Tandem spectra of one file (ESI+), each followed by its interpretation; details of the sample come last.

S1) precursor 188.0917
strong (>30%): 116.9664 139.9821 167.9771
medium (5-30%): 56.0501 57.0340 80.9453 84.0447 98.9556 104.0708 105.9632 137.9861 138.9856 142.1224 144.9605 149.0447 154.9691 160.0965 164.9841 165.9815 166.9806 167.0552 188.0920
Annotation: Mass differences fit CO to 160.0965. Fragments with one fitting formula: 104.0708 C4H10NO2+, 84.0447 C4H6NO+, 57.0340 C3H5O+. RT = 119 s

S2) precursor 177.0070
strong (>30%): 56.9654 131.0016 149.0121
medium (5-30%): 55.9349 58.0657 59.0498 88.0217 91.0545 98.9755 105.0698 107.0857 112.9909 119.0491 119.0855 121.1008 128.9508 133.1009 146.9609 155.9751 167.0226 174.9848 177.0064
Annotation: Reads as calcium adduct ion (CaC4H9O5+). A better scan would help confirm this. Confidence 0.95. RT = 119 s

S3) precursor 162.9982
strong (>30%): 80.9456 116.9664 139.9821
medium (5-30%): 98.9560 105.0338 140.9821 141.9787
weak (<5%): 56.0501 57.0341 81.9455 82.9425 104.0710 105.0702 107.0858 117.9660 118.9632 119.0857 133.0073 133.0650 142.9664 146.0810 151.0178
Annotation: Reads as inorganic or metal-containing ion. Confidence 0.80. RT = 120 s

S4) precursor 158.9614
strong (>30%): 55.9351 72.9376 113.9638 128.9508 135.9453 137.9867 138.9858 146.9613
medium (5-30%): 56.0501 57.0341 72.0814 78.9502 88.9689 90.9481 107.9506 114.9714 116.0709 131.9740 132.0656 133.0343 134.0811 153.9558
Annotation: Reads as inorganic or metal-containing ion. Confidence 0.80. RT = 120 s

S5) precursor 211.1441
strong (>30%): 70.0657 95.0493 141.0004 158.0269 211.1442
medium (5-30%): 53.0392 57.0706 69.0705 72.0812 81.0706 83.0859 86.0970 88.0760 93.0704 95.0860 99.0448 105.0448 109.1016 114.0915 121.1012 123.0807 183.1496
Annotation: Best ion formula, uncertain: C11H19N2O2+. Confidence 0.87. RT = 121 s.
Possible structures for C11H18N2O2 [M+H]+ (probability): Cyclo(proline-leucine), CC(C)CC1NC(=O)C2CCCN2C1=O (0.34); none of these (0.66)
Peaks: m/z 53.0392 C4H5+; m/z 57.0706 C4H9+; m/z 69.0705 C5H9+; m/z 70.0657 C4H8N+; m/z 72.0812 C4H10N+; m/z 81.0706 C6H9+; m/z 83.0859 C6H11+; m/z 86.0970 C5H12N+; m/z 88.0760 C4H10NO+; m/z 93.0704 C7H9+; m/z 95.0493 C6H7O+; m/z 95.0860 C7H11+; m/z 99.0448 C5H7O2+; m/z 105.0448 C6H5N2+; m/z 109.1016 C8H13+; m/z 114.0915 C6H12NO+; m/z 123.0807 C8H11O+; m/z 183.1496 C10H19N2O+; m/z 211.1442 C11H19N2O2+ (precursor)

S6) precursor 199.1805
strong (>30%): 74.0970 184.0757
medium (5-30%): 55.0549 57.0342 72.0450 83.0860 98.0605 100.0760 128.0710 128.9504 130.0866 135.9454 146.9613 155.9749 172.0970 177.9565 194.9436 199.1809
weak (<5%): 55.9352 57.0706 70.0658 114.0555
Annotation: Fragments with one fitting formula: 100.0760 C5H10NO+, 98.0605 C5H8NO+, 83.0860 C6H11+. RT = 121 s

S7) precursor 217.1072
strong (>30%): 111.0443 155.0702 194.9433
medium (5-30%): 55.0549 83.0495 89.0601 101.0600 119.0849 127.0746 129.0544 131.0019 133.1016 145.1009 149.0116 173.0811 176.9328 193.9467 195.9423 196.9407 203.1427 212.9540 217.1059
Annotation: Best ion formula, uncertain: C10H17O5+. Another ion of the same compound would help confirm this. Confidence 0.83. RT = 121 s.
Peaks: m/z 55.0549 C4H7+; m/z 83.0495 C5H7O+; m/z 89.0601 C4H9O2+; m/z 101.0600 C5H9O2+; m/z 111.0443 C6H7O2+; m/z 119.0849 C9H11+; m/z 127.0746 C7H11O2+; m/z 129.0544 C6H9O3+; m/z 155.0702 C8H11O3+; m/z 173.0811 C8H13O4+; m/z 217.1059 C10H17O5+ (precursor)

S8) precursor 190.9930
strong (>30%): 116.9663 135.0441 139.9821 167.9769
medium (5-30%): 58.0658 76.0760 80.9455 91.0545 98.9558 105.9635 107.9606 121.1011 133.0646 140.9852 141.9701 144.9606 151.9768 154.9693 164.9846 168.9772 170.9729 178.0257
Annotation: Reads as inorganic or metal-containing ion. Confidence 0.80. RT = 122 s

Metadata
Source given for the study: environmental samples
Mass spectrometer: Q Exactive HF
Preparation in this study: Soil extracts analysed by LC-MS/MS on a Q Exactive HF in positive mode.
Method: positive mode LC-MS/MS, Q Exactive HF
Material: forest soil
Setting: forest
Title: Tuebingen Forest Soil Meta-Metabolome
Repository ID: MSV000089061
